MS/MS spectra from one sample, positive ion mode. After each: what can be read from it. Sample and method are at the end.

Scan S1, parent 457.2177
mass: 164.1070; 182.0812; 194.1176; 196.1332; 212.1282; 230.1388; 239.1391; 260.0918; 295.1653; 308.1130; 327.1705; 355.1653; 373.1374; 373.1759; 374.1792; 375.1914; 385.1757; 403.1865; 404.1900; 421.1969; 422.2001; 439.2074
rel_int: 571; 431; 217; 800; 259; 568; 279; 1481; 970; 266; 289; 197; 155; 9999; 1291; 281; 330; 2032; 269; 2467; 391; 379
ion: C10H14NO+; C9H12NO3+; -; C11H18NO2+; -; C11H20NO4+; -; -; C15H23N2O4+; -; -; -; -; C20H25N2O5+; -; -; -; C21H27N2O6+; -; C21H29N2O7+; -; -
Assignment: C21H33N2O9+; most likely C21H32N2O9 as [M+H]+. No structure assigned. Confidence 0.88. RT = 1.2 min

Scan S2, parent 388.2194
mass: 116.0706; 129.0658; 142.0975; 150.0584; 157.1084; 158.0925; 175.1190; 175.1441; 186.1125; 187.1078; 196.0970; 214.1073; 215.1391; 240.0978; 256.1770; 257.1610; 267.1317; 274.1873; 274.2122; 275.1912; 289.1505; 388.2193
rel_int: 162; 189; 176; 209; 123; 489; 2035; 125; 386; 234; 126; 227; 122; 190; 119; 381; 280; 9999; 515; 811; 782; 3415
ion: -; -; -; -; -; C6H12N3O2+; C6H15N4O2+; -; -; -; -; -; -; -; -; -; -; C11H24N5O3+; C13H28N3O3+; -; C11H21N4O5+; precursor
Assignment: C16H30N5O6+; most likely C16H29N5O6 as [M+H]+. No structure assigned. Confidence 0.72. RT = 1.2 min

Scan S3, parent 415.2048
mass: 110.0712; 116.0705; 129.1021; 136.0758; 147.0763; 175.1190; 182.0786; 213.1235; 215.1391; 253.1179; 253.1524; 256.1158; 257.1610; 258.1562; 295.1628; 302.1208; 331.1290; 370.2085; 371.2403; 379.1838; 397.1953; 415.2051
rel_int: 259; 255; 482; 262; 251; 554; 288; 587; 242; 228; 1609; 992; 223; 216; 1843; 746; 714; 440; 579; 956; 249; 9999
ion: -; C5H10NO2+; -; C8H10NO+; C5H11N2O3+; -; C7H13NNaO3+; C10H17N2O3+; C10H19N2O3+; -; C11H22N2NaO3+; C10H19NNaO5+; -; -; C13H24N2NaO4+; C11H21NNaO7+; -; -; -; -; C17H30N2NaO7+; precursor
Assignment: C17H32N2NaO8+; most likely C17H32N2O8 as [M+Na]+. No structure assigned. This scan alone may not settle the call. Confidence 0.82. RT = 1.3 min

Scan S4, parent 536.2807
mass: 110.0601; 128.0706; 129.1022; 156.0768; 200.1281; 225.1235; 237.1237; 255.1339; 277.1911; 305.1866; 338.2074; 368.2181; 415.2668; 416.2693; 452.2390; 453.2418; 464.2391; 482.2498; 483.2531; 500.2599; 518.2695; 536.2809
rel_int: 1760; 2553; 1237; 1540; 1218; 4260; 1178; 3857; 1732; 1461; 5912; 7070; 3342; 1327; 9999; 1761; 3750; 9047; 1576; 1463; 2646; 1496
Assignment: Precursor loses H2O to 518.2695, 2 H2O to 500.2599, 3 H2O to 482.2498. Low-mass fragments fit 156.0768 C6H10N3O2+, 128.0706 C6H10NO2+, 110.0601 C6H8NO+. No formula scored well. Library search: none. RT = 1.3 min

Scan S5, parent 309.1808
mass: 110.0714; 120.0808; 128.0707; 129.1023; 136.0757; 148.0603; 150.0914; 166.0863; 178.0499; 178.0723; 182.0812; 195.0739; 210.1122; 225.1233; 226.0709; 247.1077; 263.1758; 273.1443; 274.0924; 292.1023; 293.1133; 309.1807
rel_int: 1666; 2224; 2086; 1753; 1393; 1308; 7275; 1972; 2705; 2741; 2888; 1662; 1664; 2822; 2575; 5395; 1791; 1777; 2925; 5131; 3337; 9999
ion: -; -; C6H10NO2+; -; C8H10NO+; C5H10NO4+; C9H12NO+; C9H12NO2+; C9H8NO3+; -; C9H12NO3+; -; C11H16NO3+; C11H17N2O3+; -; C13H15N2O3+; C15H23N2O2+; -; -; -; -; precursor
Assignment: C16H25N2O4+; most likely C16H24N2O4 as [M+H]+. No structure assigned. Confidence 0.77. RT = 1.3 min

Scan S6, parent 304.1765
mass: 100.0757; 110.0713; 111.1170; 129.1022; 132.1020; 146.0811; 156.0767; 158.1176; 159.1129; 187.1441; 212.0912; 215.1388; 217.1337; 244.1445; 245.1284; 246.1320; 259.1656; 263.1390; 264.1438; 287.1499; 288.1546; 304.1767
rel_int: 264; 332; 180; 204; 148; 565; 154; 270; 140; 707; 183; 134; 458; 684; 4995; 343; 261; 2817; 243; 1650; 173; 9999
ion: C5H10NO+; C5H8N3+; -; -; -; -; -; C8H16NO2+; -; C9H19N2O2+; -; -; C13H17N2O+; C14H18N3O+; C14H17N2O2+; -; -; C12H17N5O2+•; -; C15H19N4O2+; -; precursor
Assignment: C15H22N5O2+; most likely C15H21N5O2 as [M+H]+. No structure assigned. Confidence 0.79. RT = 1.3 min.
Chance of each structure for C15H21N5O2 [M+H]+: N=C(N)NCCCC1NC(=O)C(Cc2ccccc2)NC1=O: 0.46; other: 0.54

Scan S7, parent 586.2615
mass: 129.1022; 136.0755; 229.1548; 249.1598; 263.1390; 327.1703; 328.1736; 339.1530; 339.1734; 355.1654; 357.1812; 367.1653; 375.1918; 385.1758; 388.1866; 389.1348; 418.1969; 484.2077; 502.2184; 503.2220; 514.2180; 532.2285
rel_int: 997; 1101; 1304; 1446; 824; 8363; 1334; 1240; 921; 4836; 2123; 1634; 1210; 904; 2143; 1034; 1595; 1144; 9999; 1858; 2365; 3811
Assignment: Precursor loses 3 H2O to 532.2285. Low-mass fragments fit 136.0755 C8H10NO+. No formula scored well. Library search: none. RT = 1.3 min

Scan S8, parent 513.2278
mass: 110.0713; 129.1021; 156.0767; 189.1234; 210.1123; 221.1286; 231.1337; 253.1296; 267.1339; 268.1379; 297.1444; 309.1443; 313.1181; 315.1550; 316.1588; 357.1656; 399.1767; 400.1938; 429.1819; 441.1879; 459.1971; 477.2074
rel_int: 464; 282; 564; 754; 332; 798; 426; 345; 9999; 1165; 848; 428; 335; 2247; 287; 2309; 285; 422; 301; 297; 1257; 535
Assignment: Precursor loses 3 H2O to 459.1971. Low-mass fragments fit 156.0767 C6H10N3O2+. No formula scored well. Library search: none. RT = 1.3 min

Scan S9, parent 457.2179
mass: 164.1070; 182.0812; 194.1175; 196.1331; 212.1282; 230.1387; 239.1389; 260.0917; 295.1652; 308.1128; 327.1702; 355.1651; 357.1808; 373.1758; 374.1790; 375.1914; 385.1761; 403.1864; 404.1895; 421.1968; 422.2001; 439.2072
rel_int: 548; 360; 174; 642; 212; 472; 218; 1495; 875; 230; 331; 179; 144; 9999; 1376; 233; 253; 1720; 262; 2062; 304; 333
ion: C10H14NO+; -; -; C11H18NO2+; -; C11H20NO4+; -; -; C15H23N2O4+; -; -; -; -; C20H25N2O5+; -; -; -; C21H27N2O6+; -; C21H29N2O7+; -; -
Assignment: C21H33N2O9+; most likely C21H32N2O9 as [M+H]+. No structure assigned. Confidence 0.88. RT = 1.3 min

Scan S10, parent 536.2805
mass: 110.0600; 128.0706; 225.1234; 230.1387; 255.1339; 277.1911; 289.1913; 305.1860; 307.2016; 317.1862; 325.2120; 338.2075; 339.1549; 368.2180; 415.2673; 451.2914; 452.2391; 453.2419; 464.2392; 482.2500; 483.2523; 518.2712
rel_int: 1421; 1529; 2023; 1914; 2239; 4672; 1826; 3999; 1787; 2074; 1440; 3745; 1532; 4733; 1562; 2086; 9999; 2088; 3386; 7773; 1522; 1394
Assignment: Precursor loses H2O to 518.2712, 3 H2O to 482.2500. Low-mass fragments fit 128.0706 C6H10NO2+, 110.0600 C6H8NO+. No formula scored well. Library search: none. RT = 1.4 min

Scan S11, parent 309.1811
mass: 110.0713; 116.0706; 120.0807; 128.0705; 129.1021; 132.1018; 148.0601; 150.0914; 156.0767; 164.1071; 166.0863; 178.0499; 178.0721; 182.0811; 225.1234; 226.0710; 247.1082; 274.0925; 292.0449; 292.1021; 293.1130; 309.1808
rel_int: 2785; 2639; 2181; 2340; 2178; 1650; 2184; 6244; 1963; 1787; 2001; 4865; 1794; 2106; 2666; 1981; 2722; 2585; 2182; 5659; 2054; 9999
ion: -; C5H10NO2+; -; C6H10NO2+; -; C6H14NO2+; C5H10NO4+; C9H12NO+; -; C10H14NO+; C9H12NO2+; C9H8NO3+; -; C9H12NO3+; C11H17N2O3+; -; C13H15N2O3+; -; -; -; -; precursor
Assignment: C16H25N2O4+; most likely C16H24N2O4 as [M+H]+. No structure assigned. Confidence 0.76. RT = 1.4 min

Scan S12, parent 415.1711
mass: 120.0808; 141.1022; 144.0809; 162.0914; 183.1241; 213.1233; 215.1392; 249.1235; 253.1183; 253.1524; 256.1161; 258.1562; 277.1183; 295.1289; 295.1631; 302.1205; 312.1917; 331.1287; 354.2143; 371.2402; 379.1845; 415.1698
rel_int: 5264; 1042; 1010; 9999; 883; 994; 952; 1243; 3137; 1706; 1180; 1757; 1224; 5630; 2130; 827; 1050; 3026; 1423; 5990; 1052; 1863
ion: -; C7H13N2O+; C10H10N+; C10H12NO+; -; C10H17N2O3+; C10H19N2O3+; C13H17N2O3+; C12H17N2O4+; -; -; -; C14H17N2O4+; C14H19N2O5+; -; -; -; C17H19N2O5+; -; -; -; precursor
Assignment: C18H27N2O9+; most likely C18H26N2O9 as [M+H]+. No structure assigned. Confidence 0.88. RT = 1.4 min

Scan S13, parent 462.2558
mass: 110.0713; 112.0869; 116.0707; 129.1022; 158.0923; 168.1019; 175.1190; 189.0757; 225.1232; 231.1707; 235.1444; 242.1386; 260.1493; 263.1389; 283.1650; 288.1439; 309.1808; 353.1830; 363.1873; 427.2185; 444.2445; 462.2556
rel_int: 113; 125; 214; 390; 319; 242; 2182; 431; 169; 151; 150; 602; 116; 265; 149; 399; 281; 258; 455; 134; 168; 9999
ion: C5H8N3+; C5H10N3+; C5H10NO2+; -; C6H12N3O2+; C9H14NO2+; C6H15N4O2+; C8H13O5+; C11H17N2O3+; C11H23N2O3+; C13H19N2O2+; C12H20NO4+; C12H22NO5+; -; C14H23N2O4+; C13H22NO6+; C16H25N2O4+; C16H25N4O5+; C14H27N4O7+; C19H31N4O7+; C19H34N5O7+; precursor
Assignment: Best ion formula, uncertain: C19H36N5O8+. Another ion of the same compound would help confirm this. Confidence 0.53. RT = 1.4 min

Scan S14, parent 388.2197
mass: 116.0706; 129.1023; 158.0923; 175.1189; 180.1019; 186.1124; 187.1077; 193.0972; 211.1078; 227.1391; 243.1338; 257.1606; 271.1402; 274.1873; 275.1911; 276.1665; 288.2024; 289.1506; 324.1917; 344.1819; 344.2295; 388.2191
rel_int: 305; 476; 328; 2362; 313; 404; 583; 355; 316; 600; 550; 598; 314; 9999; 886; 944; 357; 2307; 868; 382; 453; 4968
ion: -; -; -; C6H15N4O2+; -; C9H16NO3+; C8H15N2O3+; -; -; C11H19N2O3+; C11H19N2O4+; C11H21N4O3+; -; C11H24N5O3+; -; C10H22N5O4+; -; C11H21N4O5+; -; -; C15H30N5O4+; precursor
Assignment: Best ion formula, uncertain: C16H30N5O6+. Confidence 0.64. RT = 1.4 min

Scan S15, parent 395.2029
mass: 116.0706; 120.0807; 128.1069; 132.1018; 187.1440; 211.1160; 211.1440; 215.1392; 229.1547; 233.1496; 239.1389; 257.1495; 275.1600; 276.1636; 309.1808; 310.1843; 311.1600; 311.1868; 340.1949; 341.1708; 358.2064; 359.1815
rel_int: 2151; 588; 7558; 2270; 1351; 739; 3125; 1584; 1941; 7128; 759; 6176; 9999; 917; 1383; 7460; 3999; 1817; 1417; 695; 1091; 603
ion: C5H10NO2+; -; C7H14NO+; C6H14NO2+; C9H19N2O2+; -; C11H19N2O2+; C10H19N2O3+; C11H21N2O3+; C10H21N2O4+; -; C12H21N2O4+; C12H23N2O5+; -; -; -; C15H23N2O5+; -; -; C16H25N2O6+; -; C16H27N2O7+
Assignment: Best ion formula, uncertain: C16H31N2O9+. Confidence 0.53. RT = 1.4 min

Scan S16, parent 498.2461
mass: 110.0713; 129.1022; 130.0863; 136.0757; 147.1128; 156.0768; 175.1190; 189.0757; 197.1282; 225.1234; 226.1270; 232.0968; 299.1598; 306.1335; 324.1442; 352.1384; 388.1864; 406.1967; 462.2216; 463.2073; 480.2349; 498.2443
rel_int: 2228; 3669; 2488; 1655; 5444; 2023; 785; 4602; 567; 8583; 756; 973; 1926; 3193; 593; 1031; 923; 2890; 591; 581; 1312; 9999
ion: C5H8N3+; -; C6H12NO2+; C8H10NO+; C6H15N2O2+; C6H10N3O2+; -; C8H13O5+; C10H17N2O2+; C11H17N2O3+; -; C13H14NO3+; C14H23N2O5+; C16H20NO5+; C16H22NO6+; C17H22NO7+; C20H26N3O5+; C20H28N3O6+; -; C23H31N2O8+; C23H34N3O8+; precursor
Assignment: Best ion formula, uncertain: C23H36N3O9+. Another ion of the same compound would help confirm this. Confidence 0.55. RT = 1.4 min

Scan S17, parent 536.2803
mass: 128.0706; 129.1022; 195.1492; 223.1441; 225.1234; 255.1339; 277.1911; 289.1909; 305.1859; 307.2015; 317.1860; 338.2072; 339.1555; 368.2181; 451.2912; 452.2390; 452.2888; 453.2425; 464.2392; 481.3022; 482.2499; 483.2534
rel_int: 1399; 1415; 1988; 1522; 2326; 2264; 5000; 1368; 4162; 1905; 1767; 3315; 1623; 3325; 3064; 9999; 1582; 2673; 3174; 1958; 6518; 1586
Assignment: Precursor loses 3 H2O to 482.2499. Low-mass fragments fit 128.0706 C6H10NO2+. No formula scored well. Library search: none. RT = 1.5 min

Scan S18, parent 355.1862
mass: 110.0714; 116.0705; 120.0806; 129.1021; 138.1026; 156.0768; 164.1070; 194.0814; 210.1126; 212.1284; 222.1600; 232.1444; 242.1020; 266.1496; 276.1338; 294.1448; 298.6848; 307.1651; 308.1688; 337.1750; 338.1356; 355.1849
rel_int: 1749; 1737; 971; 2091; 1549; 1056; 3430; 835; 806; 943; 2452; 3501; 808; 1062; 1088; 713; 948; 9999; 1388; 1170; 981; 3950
ion: -; C5H10NO2+; -; -; -; -; C10H14NO+; C10H12NO3+; C11H16NO3+; C11H18NO3+; -; -; C11H16NO5+; -; -; -; -; C16H23N2O4+; -; C17H25N2O5+; -; precursor
Assignment: Best ion formula, uncertain: C17H27N2O6+. This scan alone may not settle the call. Confidence 0.80. RT = 1.5 min

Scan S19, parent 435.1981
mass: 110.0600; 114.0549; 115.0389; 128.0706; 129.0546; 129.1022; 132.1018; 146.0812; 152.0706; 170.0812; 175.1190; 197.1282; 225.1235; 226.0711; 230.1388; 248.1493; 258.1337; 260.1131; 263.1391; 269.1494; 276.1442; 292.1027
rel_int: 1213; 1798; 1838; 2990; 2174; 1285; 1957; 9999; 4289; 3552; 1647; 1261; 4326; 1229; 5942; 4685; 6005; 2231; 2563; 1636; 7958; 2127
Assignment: Tentative formulas, best first: C18H31N2O10+ 0.71. The first would be C18H30N2O10 as [M+H]+. Assuming C18H31N2O10+: fragment formulas: 292.1027 C11H18NO8+, 276.1442 C12H22NO6+, 269.1494 C13H21N2O4+, 260.1131 C11H18NO6+, 258.1337 C12H20NO5+, 248.1493 C11H22NO5+, 230.1388 C11H20NO4+, 226.0711 C10H12NO5+, 225.1235 C11H17N2O3+, 197.1282 C10H17N2O2+, 170.0812 C8H12NO3+, 152.0706 C8H10NO2+, 146.0812 C6H12NO3+, 132.1018 C6H14NO2+, 129.0546 C6H9O3+, 128.0706 C6H10NO2+, 115.0389 C5H7O3+, 114.0549 C5H8NO2+, 110.0600 C6H8NO+. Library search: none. RT = 1.5 min

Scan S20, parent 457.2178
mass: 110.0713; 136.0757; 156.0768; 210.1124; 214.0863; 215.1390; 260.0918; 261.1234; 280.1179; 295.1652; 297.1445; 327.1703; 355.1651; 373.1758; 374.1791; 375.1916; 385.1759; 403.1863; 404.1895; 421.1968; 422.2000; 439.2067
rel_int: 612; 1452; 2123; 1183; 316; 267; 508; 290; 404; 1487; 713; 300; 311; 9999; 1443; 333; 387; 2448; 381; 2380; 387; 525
ion: -; C8H10NO+; -; C11H16NO3+; -; -; -; -; C14H18NO5+; C15H23N2O4+; C14H21N2O5+; -; -; C20H25N2O5+; -; -; -; C21H27N2O6+; -; C21H29N2O7+; -; C21H31N2O8+
Assignment: C21H33N2O9+; most likely C21H32N2O9 as [M+H]+. No structure assigned. This scan alone may not settle the call. Confidence 0.80. RT = 1.5 min

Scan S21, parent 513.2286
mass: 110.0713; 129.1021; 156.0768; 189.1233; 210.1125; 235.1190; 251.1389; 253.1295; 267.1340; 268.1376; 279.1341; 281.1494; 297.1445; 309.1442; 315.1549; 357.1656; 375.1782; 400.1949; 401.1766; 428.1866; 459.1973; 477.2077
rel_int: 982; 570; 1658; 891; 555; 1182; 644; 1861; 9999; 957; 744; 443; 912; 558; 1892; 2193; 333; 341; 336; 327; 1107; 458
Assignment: Precursor loses 3 H2O to 459.1973. Low-mass fragments fit 156.0768 C6H10N3O2+, 110.0713 C5H8N3+. No formula scored well. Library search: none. RT = 1.5 min

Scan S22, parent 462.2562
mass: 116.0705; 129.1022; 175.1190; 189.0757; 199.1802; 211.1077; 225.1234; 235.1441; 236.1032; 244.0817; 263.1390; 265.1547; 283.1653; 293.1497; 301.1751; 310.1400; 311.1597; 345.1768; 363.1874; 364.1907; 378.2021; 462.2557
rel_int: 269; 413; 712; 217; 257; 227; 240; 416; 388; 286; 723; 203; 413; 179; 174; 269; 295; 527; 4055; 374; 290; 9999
ion: C5H10NO2+; -; C6H15N4O2+; C8H13O5+; C11H23N2O+; C10H15N2O3+; C11H17N2O3+; C13H19N2O2+; C11H14N3O3+; C10H14NO6+; -; C14H21N2O3+; C14H23N2O4+; -; C14H25N2O5+; -; C15H23N2O5+; C14H25N4O6+; C14H27N4O7+; -; -; precursor
Assignment: Best ion formula, uncertain: C19H36N5O8+. Another ion of the same compound would help confirm this. Confidence 0.73. RT = 1.5 min

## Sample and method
Source: Chitinophaga sp. CF118
Mass spectrometer: Q Exactive
Strain: Chitinophaga sp. CF118
Material: culture supernatant
Medium: R2A
Method: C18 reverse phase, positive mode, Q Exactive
Extract: methanol-water (1:1)
Data set: Populus trees 153 microbial isolates
Repository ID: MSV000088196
